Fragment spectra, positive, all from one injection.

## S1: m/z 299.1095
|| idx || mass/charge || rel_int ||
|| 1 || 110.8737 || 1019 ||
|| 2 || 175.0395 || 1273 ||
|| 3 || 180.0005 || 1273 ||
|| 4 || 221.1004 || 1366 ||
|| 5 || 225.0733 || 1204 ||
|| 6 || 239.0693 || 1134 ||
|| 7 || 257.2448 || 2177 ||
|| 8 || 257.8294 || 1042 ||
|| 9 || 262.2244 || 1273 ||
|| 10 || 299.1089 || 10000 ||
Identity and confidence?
Composition C12H20NaO7+; not identified further. This scan alone may not settle the call. Eluted at 235 s.

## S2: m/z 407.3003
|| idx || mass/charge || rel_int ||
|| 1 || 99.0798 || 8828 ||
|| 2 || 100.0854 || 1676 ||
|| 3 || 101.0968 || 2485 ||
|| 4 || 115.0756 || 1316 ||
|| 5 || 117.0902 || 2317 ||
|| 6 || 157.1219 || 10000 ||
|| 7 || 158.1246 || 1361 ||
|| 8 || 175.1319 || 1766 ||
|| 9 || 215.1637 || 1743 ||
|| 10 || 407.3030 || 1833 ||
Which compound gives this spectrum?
C21H43O7+; most likely C21H42O7 as [M+H]+. No structure assigned. Class: Organooxygen compounds. Confidence 0.88. Eluted at 311 s.
Ranked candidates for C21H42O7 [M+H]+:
C=CCOCC(C)OCC(C)OCC(C)OCC(C)OCC(C)OCC(C)O: 0.45
none of these: 0.55
Annotated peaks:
407.3030 = precursor
215.1637 = C12H23O3+
175.1319 = C9H19O3+
157.1219 = C9H17O2+
117.0902 = C6H13O2+
115.0756 = C6H11O2+
101.0968 = C6H13O+
99.0798 = C6H11O+

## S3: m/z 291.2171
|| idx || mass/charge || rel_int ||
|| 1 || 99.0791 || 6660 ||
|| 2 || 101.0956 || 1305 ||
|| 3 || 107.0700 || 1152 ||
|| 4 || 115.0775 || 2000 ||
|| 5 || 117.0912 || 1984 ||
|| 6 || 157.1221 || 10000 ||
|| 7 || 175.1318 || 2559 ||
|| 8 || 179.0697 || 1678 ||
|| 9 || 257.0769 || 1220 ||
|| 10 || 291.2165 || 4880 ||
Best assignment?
Tentative composition C15H31O5+. This scan alone may not settle the call. Confidence 0.77. Eluted at 259 s.
Annotated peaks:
291.2165 = precursor
175.1318 = C9H19O3+
157.1221 = C9H17O2+
117.0912 = C6H13O2+
107.0700 = C4H11O3+
101.0956 = C6H13O+
99.0791 = C6H11O+

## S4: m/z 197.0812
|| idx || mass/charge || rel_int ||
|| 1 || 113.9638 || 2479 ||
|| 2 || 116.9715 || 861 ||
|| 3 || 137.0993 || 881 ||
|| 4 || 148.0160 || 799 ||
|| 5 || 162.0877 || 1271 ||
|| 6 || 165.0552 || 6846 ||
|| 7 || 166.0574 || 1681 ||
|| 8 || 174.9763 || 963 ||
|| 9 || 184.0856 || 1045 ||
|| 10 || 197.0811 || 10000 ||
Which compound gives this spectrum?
Tentative composition C10H13O4+. Eluted at 272 s.

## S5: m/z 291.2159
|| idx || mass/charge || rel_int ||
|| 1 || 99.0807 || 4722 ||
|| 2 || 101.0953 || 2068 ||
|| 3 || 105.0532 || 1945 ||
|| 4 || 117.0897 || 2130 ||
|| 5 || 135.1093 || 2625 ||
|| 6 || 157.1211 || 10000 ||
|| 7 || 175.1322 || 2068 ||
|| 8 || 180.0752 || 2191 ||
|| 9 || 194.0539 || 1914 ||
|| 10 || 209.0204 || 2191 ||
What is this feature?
Tentative composition C15H31O5+. This scan alone may not settle the call. Much of the strong signal is not assigned to this ion. Eluted at 256 s.

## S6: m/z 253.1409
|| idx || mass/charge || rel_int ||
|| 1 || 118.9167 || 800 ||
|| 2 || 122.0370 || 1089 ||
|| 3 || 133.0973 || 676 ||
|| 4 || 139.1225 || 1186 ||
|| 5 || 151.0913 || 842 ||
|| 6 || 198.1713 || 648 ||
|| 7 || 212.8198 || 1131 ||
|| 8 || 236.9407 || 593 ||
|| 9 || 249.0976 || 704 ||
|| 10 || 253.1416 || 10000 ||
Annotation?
Tentative composition C12H22NaO4+. Another ion of the same compound would help confirm this. Eluted at 264 s.

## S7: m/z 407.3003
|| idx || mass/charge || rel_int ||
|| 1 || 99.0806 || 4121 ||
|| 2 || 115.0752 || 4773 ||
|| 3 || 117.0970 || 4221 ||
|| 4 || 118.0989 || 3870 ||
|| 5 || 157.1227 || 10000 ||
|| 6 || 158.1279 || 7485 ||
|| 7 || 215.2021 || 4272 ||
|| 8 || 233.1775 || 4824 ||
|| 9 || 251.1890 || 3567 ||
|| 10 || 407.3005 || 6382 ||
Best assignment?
Composition C21H43O7+; not identified further. This scan alone may not settle the call. Much of the strong signal is not assigned to this ion. Eluted at 308 s.

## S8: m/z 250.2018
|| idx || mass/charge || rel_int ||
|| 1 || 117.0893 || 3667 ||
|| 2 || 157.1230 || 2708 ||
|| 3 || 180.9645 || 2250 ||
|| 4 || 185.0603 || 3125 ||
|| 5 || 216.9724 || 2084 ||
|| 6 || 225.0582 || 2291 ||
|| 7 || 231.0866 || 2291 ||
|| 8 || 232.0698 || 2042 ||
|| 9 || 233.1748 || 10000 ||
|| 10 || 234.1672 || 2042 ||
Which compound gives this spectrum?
Composition C12H28NO4+; not identified further. This scan alone may not settle the call. Much of the strong signal is not assigned to this ion. Eluted at 228 s.

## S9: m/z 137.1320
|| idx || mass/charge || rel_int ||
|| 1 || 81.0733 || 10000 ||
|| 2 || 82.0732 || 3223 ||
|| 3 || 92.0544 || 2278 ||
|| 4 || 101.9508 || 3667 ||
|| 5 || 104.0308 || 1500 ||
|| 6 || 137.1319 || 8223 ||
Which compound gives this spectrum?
Tentative composition C10H17+. Much of the strong signal is not assigned to this ion. Eluted at 283 s.

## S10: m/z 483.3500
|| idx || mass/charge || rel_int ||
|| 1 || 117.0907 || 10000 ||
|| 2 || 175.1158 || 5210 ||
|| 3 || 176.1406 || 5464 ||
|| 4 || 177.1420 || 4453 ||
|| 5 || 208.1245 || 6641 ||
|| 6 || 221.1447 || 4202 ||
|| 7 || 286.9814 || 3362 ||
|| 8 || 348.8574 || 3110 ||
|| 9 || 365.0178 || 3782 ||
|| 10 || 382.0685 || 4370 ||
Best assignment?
Tentative composition C24H51O9+. This scan alone may not settle the call. Much of the strong signal is not assigned to this ion. Eluted at 275 s.

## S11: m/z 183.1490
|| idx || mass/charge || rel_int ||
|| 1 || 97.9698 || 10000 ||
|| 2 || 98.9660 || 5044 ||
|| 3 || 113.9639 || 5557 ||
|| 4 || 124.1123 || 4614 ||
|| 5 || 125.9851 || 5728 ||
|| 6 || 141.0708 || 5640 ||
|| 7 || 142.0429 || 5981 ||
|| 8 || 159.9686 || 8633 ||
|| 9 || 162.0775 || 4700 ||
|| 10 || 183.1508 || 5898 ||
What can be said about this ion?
Tentative composition C10H19N2O+. This spectrum alone may not be enough to confirm it. Much of the strong signal is not assigned to this ion. Eluted at 268 s.

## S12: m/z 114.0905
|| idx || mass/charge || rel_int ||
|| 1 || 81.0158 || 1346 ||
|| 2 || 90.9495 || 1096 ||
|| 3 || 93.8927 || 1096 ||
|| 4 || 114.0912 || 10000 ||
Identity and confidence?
Tentative composition C6H12NO+. This scan alone may not settle the call. Eluted at 285 s.

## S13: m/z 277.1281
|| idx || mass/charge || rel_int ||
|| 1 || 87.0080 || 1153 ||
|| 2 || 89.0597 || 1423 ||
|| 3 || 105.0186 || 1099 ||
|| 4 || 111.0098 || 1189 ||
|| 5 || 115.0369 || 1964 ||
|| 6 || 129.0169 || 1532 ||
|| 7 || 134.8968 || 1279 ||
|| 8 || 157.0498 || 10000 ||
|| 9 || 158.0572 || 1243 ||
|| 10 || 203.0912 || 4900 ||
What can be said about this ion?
[M+H]+ of C12H20O7; best candidate, uncertain: Triethyl citrate, CCOC(=O)CC(O)(CC(=O)OCC)C(=O)OCC. Confidence 0.62. Eluted at 237 s.
Ranked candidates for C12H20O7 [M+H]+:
Triethyl citrate, CCOC(=O)CC(O)(CC(=O)OCC)C(=O)OCC: 0.62
3-hydroxy-5-oxo-5-propoxy-3-propoxycarbonylpentanoic acid, CCCOC(=O)CC(O)(CC(=O)O)C(=O)OCCC: 0.04
none of these: 0.34
Annotated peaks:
203.0912 = C9H15O5+ (loss of C3H6O2)
157.0498 = C7H9O4+
129.0169 = C5H5O4+
105.0186 = C3H5O4+
89.0597 = C4H9O2+
87.0080 = C3H3O3+

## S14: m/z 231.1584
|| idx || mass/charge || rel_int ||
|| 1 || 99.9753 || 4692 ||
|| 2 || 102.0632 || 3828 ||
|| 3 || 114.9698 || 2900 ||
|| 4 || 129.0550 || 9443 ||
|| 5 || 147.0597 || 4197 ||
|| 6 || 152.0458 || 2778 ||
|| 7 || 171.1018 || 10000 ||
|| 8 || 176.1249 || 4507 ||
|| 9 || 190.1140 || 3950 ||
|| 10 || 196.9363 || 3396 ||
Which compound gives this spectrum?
Tentatively Diisopropyl adipate, CC(C)OC(=O)CCCCC(=O)OC(C)C or a related isomer (C12H22O4, [M+H]+). Much of the strong signal is not assigned to this ion. Eluted at 263 s.

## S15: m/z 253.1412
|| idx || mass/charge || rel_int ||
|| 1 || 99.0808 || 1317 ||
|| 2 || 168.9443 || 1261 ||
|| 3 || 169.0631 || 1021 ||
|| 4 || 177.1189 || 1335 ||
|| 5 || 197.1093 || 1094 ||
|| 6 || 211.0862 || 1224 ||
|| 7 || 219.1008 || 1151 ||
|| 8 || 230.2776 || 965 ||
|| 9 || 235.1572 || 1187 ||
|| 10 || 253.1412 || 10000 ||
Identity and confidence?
Tentative composition C12H22NaO4+. Another ion of the same compound would help confirm this. Eluted at 267 s.

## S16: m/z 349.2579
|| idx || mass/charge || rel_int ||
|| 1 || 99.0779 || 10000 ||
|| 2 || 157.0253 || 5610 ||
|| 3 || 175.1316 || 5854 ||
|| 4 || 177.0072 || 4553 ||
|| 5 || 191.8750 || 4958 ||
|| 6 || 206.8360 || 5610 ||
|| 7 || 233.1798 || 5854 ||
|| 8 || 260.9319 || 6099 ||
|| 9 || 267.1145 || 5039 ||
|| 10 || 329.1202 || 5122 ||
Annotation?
Composition C18H37O6+; not identified further. This scan alone may not settle the call. Much of the strong signal is not assigned to this ion. Eluted at 283 s.

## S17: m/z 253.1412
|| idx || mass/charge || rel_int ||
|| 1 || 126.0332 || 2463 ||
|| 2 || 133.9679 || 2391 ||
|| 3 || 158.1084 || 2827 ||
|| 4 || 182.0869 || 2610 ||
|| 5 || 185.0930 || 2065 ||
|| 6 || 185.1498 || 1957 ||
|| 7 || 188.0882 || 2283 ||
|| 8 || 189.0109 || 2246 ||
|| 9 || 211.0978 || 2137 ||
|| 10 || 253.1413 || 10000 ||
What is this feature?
Tentative composition C12H22NaO4+. Another ion of the same compound would help confirm this. Much of the strong signal is not assigned to this ion. Eluted at 260 s.

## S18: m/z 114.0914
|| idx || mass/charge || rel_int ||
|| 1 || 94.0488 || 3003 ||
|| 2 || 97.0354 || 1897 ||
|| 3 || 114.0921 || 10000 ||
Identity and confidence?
Tentative composition C6H12NO+. This scan alone may not settle the call. Eluted at 267 s.

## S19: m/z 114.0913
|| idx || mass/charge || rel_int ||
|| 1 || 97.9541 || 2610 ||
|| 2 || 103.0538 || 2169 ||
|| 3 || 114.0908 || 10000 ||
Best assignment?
Composition C6H12NO+; not identified further. This scan alone may not settle the call. Eluted at 263 s.

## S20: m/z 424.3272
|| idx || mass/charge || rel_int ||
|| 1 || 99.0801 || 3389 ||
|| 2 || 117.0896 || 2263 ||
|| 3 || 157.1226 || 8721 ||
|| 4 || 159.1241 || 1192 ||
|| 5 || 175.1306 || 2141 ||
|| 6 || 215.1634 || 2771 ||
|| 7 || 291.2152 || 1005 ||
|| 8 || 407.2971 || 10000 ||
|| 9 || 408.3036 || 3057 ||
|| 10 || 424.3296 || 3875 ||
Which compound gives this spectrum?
C21H46NO7+; most likely C21H42O7 as [M+NH4]+. No structure assigned. Confidence 0.90. Eluted at 311 s.
Ranked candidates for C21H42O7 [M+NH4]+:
C=CCOCC(C)OCC(C)OCC(C)OCC(C)OCC(C)OCC(C)O: 0.48
1,5,9,13,17,21,25-heptaoxacyclooctacosane, C1COCCCOCCCOCCCOCCCOCCCOCCCOC1: 0.03
none of these: 0.49
Annotated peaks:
424.3296 = precursor
407.2971 = C21H43O7+ (loss of NH3)
291.2152 = C15H31O5+
215.1634 = C12H23O3+
157.1226 = C9H17O2+
117.0896 = C6H13O2+
99.0801 = C6H11O+

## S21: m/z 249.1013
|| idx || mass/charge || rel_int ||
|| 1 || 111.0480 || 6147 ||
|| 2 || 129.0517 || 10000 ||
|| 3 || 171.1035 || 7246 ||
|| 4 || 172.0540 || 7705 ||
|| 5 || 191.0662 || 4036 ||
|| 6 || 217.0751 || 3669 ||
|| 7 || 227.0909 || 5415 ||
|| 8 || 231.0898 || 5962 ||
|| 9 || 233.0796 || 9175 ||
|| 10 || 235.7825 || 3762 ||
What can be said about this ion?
Losses from the precursor: H2O to 231.0898, CH4O to 217.0751. Eluted at 234 s.

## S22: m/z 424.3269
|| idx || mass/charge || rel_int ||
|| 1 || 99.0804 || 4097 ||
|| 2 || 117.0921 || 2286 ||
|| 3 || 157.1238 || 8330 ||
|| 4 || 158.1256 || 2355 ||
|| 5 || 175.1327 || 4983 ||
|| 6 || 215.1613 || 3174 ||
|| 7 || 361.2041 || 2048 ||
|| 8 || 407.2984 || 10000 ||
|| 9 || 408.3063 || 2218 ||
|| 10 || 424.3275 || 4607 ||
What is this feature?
Composition C21H46NO7+; not identified further. This scan alone may not settle the call. Eluted at 308 s.

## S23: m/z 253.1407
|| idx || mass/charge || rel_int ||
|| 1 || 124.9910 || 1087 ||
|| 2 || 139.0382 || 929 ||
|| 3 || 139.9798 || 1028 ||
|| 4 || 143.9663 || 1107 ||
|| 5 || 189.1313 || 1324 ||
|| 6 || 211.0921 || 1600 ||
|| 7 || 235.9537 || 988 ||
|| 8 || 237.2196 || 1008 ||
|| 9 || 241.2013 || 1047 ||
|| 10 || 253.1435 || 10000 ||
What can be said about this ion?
Losses from the precursor: C3H6 to 211.0921. Eluted at 259 s.

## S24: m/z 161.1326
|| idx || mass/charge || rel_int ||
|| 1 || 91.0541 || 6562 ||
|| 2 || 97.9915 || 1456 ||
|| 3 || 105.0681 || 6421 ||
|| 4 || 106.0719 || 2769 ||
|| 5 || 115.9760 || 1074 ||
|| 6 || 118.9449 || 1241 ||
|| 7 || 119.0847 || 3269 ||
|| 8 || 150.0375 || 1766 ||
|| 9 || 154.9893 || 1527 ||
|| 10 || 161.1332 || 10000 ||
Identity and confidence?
Tentative composition C12H17+. Eluted at 302 s.

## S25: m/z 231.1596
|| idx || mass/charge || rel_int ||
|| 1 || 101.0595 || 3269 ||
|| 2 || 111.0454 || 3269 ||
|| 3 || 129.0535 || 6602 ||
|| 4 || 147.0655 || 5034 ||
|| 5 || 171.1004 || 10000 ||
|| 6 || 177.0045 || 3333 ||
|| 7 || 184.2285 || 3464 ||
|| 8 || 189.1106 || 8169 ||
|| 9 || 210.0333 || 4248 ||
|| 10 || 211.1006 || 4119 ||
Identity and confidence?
Tentatively Diisopropyl adipate, CC(C)OC(=O)CCCCC(=O)OC(C)C or a related isomer (C12H22O4, [M+H]+). Class: Fatty Acyls. Confidence 0.51. Eluted at 266 s.
Ranked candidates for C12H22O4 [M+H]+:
Diisopropyl adipate, CC(C)OC(=O)CCCCC(=O)OC(C)C: 0.39
none of these: 0.61
Annotated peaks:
189.1106 = C9H17O4+ (loss of C3H6)
171.1004 = C9H15O3+ (loss of C3H8O)
147.0655 = C6H11O4+ (loss of C6H12)
129.0535 = C6H9O3+
101.0595 = C5H9O2+

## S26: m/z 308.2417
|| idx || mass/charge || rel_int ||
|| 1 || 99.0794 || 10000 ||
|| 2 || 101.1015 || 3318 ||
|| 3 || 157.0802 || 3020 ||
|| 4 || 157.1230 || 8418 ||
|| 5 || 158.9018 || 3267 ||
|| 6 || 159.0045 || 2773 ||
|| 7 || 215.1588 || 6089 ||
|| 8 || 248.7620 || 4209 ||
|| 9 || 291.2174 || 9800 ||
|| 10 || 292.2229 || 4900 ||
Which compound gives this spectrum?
Composition C15H34NO5+; not identified further. This scan alone may not settle the call. Eluted at 256 s.

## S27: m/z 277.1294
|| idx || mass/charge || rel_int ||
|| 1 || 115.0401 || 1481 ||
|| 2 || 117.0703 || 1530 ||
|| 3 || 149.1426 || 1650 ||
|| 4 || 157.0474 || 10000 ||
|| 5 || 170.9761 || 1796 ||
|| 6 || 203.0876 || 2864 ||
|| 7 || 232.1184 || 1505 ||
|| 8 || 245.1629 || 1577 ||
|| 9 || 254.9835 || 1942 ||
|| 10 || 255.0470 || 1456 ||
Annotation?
Tentative composition C12H21O7+. Much of the strong signal is not assigned to this ion. Eluted at 239 s.

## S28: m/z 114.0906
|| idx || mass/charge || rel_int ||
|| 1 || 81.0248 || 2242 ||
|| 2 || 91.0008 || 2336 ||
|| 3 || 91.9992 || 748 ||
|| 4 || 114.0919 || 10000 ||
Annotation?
Tentative composition C6H12NO+. This scan alone may not settle the call. Eluted at 251 s.

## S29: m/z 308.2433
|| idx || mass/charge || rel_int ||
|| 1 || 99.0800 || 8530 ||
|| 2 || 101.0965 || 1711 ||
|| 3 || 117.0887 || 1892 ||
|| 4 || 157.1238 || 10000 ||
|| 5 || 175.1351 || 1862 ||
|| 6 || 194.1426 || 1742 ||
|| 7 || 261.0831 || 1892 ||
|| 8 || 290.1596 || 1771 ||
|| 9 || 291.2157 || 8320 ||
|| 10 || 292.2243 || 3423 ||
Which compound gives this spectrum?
Tentative composition C15H34NO5+. Another ion of the same compound would help confirm this. Eluted at 259 s.

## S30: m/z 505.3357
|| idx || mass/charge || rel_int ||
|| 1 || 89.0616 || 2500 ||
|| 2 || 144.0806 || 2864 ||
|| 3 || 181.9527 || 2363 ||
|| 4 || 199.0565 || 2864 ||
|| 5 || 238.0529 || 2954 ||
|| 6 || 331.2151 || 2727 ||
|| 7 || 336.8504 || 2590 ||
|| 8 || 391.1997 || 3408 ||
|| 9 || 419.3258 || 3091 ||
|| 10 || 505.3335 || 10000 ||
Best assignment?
Tentative composition C24H50NaO9+. Another ion of the same compound would help confirm this. Much of the strong signal is not assigned to this ion. Eluted at 274 s.

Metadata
Species named by the depositors: Homo sapiens
Acquired on: maXis
Preparation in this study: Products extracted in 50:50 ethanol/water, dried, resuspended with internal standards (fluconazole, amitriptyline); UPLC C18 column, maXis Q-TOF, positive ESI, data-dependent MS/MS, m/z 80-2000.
Study design: Personal beauty products brought in by volunteers were analysed by LC-MS/MS to catalogue ingredients that later appear on skin. The products were sampled before the study (T0) and when volunteers returned to their normal routine (weeks 7-9). Each run is one product from one volunteer.
Material: personal beauty product
Method: UPLC-Q-TOF maXis positive mode
Title: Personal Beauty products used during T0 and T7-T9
